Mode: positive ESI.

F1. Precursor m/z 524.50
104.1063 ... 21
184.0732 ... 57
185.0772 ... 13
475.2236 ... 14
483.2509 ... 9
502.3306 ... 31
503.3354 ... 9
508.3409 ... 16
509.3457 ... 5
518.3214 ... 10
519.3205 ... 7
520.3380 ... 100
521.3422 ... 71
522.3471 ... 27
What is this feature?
Reads as siloxane background ion. A better scan would help confirm this. (p = 0.93). Eluted at 17.1 min.

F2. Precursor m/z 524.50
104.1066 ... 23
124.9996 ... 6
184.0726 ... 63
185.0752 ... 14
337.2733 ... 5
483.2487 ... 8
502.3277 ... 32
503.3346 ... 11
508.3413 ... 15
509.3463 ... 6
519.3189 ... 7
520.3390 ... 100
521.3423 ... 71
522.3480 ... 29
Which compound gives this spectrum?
Reads as siloxane background ion. A better scan would help confirm this. (p = 0.93). Eluted at 17.1 min.

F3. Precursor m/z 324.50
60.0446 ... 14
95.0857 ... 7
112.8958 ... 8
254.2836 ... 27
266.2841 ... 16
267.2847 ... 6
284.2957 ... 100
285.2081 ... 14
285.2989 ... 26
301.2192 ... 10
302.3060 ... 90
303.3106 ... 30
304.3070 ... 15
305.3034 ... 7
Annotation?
Reads as siloxane background ion. A better scan would help confirm this. (p = 0.93). Eluted at 17.1 min.

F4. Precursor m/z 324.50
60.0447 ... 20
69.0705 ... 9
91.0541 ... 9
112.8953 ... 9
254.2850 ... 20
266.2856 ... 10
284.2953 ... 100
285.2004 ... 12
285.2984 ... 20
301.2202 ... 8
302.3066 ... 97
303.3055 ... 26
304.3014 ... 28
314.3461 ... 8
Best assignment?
Reads as siloxane background ion. A better scan would help confirm this. (p = 0.93). Eluted at 17.1 min.

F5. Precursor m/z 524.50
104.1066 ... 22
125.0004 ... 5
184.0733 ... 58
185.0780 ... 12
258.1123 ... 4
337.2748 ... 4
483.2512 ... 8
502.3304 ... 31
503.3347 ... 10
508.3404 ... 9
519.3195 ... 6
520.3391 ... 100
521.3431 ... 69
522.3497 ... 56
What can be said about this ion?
Reads as siloxane background ion. A better scan would help confirm this. (p = 0.93). Eluted at 17.1 min.

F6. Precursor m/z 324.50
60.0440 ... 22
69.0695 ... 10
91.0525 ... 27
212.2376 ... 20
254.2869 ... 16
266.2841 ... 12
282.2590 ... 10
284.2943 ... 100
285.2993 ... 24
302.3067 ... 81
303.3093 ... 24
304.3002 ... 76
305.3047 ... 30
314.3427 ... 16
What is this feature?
Reads as siloxane background ion. A better scan would help confirm this. (p = 0.93). Eluted at 17.1 min.

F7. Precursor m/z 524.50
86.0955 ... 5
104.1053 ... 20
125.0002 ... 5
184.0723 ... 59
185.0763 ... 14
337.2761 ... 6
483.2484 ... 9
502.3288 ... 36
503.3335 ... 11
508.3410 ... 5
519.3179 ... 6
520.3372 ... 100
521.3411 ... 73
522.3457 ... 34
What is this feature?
Reads as siloxane background ion. A better scan would help confirm this. (p = 0.93). Eluted at 17.1 min.

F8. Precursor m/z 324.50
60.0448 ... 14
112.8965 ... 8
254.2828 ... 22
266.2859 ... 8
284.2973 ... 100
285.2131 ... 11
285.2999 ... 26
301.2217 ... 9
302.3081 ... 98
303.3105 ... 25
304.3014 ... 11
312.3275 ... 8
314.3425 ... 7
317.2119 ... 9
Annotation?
Reads as siloxane background ion. A better scan would help confirm this. (p = 0.93). Eluted at 17.1 min.

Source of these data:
Source: Homo sapiens
Mass spectrometer: TripleTOF 5600+
This injection: method: SWATH positive mode; material: serum; clinical group: NASH without carcinoma
Study: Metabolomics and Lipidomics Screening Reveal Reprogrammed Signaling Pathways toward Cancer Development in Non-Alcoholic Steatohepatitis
